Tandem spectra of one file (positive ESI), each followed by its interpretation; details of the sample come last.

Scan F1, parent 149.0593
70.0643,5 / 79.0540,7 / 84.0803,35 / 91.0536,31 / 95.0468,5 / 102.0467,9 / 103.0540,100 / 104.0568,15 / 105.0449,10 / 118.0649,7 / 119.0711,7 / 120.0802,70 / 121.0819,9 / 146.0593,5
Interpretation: Losses from the precursor: CH2O2 to 103.0540. Small ions: 84.0803 C5H10N+, 70.0643 C4H8N+. Retention time: 0.5 min.

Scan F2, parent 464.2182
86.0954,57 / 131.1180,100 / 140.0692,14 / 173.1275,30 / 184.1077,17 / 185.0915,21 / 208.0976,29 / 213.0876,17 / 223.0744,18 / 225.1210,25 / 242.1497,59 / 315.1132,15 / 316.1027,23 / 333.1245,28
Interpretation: Small ions: 86.0954 C5H12N+. Tentative formulas, best first: C26H30N3O5+ 0.10. Retention time: 0.8 min.

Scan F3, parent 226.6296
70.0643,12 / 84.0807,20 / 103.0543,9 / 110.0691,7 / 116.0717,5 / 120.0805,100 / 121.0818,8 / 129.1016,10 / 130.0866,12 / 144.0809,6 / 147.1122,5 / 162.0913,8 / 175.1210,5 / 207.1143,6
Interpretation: Unknown. Retention time: 0.8 min.

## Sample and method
Source: Mus musculus
Instrument: impact
Method: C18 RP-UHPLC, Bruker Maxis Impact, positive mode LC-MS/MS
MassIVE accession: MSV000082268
